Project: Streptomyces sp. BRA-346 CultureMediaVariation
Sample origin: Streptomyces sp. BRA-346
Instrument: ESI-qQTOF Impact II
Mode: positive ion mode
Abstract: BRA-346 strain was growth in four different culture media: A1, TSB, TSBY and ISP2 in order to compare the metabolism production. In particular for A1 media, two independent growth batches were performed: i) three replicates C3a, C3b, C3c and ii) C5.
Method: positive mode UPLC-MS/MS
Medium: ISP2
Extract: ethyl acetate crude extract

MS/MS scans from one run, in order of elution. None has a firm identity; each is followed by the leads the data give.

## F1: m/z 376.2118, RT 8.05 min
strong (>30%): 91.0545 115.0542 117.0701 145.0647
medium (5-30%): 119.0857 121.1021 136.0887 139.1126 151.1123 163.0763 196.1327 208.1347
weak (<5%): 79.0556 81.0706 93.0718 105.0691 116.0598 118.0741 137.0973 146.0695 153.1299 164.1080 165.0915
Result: Tentative composition C21H30NO5+.

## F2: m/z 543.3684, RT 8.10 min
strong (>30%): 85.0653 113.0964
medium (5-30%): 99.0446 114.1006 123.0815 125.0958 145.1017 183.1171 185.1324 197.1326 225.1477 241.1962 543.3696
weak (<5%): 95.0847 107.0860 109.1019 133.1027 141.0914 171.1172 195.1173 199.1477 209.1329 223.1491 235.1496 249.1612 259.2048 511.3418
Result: Small ions: 145.1017 C11H13+, 123.0815 C8H11O+, 99.0446 C5H7O2+, 85.0653 C5H9O+. Ranked ion formulas (unconfirmed): C33H51O6+ 0.52. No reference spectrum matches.

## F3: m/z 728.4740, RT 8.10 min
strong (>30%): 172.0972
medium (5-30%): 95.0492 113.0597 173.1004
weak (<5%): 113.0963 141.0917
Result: Ranked ion formulas (unconfirmed): C39H70NO9S+ 0.14. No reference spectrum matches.

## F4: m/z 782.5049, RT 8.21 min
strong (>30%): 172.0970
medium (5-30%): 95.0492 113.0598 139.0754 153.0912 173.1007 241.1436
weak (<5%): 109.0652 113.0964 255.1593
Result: Tentative composition C42H72NO12+. Another ion of the same compound would help confirm this.

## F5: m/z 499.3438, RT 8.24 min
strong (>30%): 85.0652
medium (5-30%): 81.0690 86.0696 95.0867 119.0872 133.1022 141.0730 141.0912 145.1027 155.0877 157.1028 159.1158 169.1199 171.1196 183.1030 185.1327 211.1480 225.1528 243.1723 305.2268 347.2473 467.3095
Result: Small ions: 133.1022 C10H13+, 85.0652 C5H9O+. No formula scored well. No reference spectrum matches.

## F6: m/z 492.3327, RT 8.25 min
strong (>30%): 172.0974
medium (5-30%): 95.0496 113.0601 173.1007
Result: Small ions: 172.0974 C8H14NO3+, 113.0601 C6H9O2+, 95.0496 C6H7O+. No formula scored well. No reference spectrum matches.

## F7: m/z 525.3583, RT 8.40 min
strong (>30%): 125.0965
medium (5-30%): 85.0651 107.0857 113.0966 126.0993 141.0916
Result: Tentative composition C33H49O5+. Another ion of the same compound would help confirm this.

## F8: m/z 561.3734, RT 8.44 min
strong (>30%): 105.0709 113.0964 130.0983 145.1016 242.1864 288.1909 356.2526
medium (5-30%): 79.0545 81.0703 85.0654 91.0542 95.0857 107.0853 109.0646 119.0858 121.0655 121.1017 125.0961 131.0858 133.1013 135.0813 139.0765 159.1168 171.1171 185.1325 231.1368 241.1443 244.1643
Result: Small ions: 145.1016 C11H13+, 131.0858 C10H11+, 113.0964 C7H13O+, 105.0709 C8H9+, 91.0542 C7H7+. No formula scored well. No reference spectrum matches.

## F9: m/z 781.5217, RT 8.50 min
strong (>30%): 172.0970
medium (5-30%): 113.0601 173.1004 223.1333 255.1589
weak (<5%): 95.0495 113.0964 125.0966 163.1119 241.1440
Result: Tentative composition C42H73N2O11+. Another ion of the same compound would help confirm this.

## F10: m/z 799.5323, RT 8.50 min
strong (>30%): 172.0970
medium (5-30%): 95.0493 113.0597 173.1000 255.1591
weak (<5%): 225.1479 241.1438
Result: Likely formula C42H71NO12 ([M+NH4]+, ion C42H75N2O12+).

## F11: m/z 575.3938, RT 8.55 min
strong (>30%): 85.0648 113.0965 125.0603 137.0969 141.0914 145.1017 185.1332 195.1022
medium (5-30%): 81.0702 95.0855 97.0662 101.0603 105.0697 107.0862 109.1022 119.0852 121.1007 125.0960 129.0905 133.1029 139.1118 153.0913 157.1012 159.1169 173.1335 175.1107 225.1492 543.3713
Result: Tentative composition C34H55O7+.

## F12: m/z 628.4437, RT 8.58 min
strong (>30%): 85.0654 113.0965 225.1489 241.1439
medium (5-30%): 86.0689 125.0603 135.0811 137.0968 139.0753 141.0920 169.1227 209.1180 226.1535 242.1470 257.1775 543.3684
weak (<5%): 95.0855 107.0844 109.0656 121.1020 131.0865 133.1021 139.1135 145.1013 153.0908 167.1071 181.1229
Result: Small ions: 169.1227 C10H17O2+, 141.0920 C8H13O2+, 125.0603 C7H9O2+, 113.0965 C7H13O+, 85.0654 C5H9O+. Ranked ion formulas (unconfirmed): C34H62NO9+ 0.42. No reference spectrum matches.

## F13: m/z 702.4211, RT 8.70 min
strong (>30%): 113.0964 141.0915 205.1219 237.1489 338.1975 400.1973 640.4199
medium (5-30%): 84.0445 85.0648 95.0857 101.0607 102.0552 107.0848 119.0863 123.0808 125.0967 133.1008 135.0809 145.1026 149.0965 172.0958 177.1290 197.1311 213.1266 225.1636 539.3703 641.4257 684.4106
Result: Mass differences fit H2O to 684.4106. Small ions: 141.0915 C8H13O2+, 125.0967 C8H13O+, 123.0808 C8H11O+, 119.0863 C9H11+, 84.0445 C4H6NO+. Ranked ion formulas (unconfirmed): C39H60NO10+ 0.75. If right, neutral C39H59NO10, [M+H]+. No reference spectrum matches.

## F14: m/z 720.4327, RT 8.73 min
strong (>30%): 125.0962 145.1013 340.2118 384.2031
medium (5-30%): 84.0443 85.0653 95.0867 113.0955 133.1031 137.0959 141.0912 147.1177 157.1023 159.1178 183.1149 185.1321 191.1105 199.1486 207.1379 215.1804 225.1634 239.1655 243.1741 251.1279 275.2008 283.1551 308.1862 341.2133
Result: Small ions: 159.1178 C12H15+, 157.1023 C12H13+, 145.1013 C11H13+, 85.0653 C5H9O+, 84.0443 C4H6NO+. Ranked ion formulas (unconfirmed): C39H62NO11+ 0.57. If right, neutral C39H61NO11, [M+H]+. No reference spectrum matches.

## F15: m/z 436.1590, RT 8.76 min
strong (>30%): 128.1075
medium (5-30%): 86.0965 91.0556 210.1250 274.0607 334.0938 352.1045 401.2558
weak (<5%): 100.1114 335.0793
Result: Small ions: 128.1075 C7H14NO+, 86.0965 C5H12N+. Ranked ion formulas (unconfirmed): C21H26NO9+ 0.39. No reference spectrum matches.

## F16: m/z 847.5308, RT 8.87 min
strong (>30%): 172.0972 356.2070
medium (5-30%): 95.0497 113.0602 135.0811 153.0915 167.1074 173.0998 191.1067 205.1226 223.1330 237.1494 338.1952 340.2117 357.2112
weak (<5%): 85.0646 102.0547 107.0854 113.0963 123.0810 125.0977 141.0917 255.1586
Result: Small ions: 135.0811 C9H11O+, 113.0602 C6H9O2+, 95.0497 C6H7O+. No formula scored well. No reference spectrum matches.

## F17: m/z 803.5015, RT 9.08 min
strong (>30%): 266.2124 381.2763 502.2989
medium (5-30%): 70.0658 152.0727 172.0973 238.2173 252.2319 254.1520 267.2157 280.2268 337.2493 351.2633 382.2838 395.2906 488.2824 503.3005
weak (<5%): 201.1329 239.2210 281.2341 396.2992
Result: Small ions: 172.0973 C8H14NO3+, 70.0658 C4H8N+. No formula scored well. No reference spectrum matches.

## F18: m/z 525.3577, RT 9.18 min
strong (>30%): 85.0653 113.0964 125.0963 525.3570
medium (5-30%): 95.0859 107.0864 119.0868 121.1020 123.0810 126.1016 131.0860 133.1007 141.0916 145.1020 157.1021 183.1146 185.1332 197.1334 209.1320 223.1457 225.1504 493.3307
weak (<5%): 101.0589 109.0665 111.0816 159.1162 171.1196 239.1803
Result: Mass differences fit CH4O to 493.3307. Small ions: 157.1021 C12H13+, 141.0916 C8H13O2+, 133.1007 C10H13+, 123.0810 C8H11O+, 85.0653 C5H9O+. No formula scored well. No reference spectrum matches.

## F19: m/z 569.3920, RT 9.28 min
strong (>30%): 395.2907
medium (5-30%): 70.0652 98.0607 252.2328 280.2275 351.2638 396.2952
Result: Tentative composition C29H53N4O7+.
